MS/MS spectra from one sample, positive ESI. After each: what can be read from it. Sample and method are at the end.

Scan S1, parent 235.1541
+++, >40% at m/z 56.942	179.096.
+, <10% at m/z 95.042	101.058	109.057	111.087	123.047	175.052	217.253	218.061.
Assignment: Composition C11H23O5+; not identified further. A better scan would help confirm this. Retention time: 58.7 min.

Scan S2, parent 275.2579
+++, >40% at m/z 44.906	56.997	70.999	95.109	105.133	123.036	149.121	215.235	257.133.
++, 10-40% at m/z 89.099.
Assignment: Precursor loses C2H4O2 to 215.235. No confident formula. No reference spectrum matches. Retention time: 58.7 min.

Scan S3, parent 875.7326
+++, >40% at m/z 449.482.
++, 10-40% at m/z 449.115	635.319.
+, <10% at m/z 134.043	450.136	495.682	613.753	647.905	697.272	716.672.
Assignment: Best ion formula, uncertain: C52H100NaO8+. Another ion of the same compound would help confirm this. Some main peaks are unassigned, so the spectrum may be mixed. Retention time: 58.8 min.

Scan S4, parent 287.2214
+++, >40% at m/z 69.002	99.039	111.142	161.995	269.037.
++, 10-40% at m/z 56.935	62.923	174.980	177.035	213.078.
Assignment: Best ion formula, uncertain: C16H31O4+. A better scan would help confirm this. Some main peaks are unassigned, so the spectrum may be mixed. Retention time: 58.7 min.

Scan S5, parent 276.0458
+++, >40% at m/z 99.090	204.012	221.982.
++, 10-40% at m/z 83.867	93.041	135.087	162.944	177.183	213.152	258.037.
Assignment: No confident formula. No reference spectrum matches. Retention time: 58.7 min.

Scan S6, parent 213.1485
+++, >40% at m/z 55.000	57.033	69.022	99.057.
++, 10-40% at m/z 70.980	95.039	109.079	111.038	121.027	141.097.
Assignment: Best ion formula, uncertain: C12H21O3+. Some main peaks are unassigned, so the spectrum may be mixed. Retention time: 58.7 min.

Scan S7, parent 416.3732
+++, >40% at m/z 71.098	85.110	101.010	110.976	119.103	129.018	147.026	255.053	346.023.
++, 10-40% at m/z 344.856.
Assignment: Best ion formula, uncertain: C24H50NO4+. Some main peaks are unassigned, so the spectrum may be mixed. Retention time: 58.7 min.

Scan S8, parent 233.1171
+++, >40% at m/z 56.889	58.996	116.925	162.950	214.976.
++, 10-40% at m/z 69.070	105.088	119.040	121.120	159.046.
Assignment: No confident formula. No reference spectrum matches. Retention time: 58.7 min.

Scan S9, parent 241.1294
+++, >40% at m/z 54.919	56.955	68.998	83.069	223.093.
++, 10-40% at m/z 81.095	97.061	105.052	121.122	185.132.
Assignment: No confident formula. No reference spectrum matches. Retention time: 58.7 min.

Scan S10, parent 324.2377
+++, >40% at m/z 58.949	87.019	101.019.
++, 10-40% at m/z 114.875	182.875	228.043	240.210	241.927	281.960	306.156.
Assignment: No confident formula. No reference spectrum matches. Retention time: 58.7 min.

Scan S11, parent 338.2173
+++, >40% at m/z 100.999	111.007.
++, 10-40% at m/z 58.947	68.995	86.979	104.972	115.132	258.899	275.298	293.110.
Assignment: No confident formula. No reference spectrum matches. Retention time: 58.7 min.

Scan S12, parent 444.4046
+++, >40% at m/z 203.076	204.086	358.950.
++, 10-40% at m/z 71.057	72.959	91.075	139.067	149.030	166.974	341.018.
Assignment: Best ion formula, uncertain: C26H54NO4+. Some main peaks are unassigned, so the spectrum may be mixed. Retention time: 58.7 min.

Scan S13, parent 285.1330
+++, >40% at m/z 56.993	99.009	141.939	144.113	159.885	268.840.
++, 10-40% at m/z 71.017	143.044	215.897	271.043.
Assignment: Precursor loses C2H8NO4P to 144.113. No confident formula. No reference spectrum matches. Retention time: 58.7 min.

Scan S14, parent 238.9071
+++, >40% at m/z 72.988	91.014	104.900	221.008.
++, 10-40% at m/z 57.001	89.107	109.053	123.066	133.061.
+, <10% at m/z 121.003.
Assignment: No confident formula. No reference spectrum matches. Retention time: 58.7 min.

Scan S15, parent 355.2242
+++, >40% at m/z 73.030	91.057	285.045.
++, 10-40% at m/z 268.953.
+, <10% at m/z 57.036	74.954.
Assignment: Best ion formula, uncertain: C19H27N6O+. Some main peaks are unassigned, so the spectrum may be mixed. Retention time: 58.7 min.

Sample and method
Source: Homo sapiens
Instrument: Orbitrap Eclipse
Study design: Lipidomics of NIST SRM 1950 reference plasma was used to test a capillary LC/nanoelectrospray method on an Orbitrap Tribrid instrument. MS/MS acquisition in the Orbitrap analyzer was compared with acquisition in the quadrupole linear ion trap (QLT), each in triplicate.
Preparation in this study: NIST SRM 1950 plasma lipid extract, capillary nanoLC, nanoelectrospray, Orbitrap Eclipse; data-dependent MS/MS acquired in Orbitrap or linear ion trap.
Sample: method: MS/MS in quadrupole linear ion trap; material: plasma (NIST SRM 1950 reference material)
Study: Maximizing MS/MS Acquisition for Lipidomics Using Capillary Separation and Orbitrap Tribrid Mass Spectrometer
Keywords: lipidomics, nanoLC, tribrid instrument
